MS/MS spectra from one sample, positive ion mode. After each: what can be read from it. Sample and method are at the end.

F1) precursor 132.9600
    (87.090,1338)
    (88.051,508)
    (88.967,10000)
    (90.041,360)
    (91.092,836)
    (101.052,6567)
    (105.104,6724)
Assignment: Reads as inorganic or metal-containing ion. This scan alone may not settle the call. Confidence 0.78. Retention 10.6 min.

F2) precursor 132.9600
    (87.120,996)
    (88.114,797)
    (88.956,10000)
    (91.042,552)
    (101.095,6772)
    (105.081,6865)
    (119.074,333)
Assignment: Reads as inorganic or metal-containing ion. This scan alone may not settle the call. Confidence 0.78. Retention 10.5 min.

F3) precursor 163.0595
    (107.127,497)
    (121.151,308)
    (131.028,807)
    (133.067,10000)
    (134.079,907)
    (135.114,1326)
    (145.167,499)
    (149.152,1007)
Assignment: Ion formula probably C6H11O5+. This scan alone may not settle the call. Much of the strong signal is not assigned to this ion. Retention 10.6 min.

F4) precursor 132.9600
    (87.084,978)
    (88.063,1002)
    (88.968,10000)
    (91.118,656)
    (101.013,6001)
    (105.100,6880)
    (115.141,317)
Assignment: Reads as inorganic or metal-containing ion. This scan alone may not settle the call. Confidence 0.78. Retention 10.6 min.

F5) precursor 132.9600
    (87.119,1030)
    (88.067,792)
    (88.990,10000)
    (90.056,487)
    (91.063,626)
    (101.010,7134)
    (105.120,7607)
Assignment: Reads as inorganic or metal-containing ion. This scan alone may not settle the call. Confidence 0.78. Retention 10.6 min.

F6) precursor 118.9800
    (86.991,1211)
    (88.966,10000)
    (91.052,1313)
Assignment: Reads as inorganic or metal-containing ion. This scan alone may not settle the call. Confidence 0.78. Retention 10.5 min.

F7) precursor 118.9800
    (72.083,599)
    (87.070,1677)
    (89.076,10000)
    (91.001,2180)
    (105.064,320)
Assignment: Reads as inorganic or metal-containing ion. This scan alone may not settle the call. Confidence 0.78. Retention 10.5 min.

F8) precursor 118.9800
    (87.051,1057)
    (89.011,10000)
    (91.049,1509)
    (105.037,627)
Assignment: Reads as inorganic or metal-containing ion. This scan alone may not settle the call. Confidence 0.78. Retention 10.6 min.

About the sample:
Acquired on: LTQ Orbitrap Velos (Thermo Scientific)
Preparation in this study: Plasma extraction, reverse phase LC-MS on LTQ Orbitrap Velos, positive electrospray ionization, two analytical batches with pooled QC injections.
Run type: pooled QC
Dataset: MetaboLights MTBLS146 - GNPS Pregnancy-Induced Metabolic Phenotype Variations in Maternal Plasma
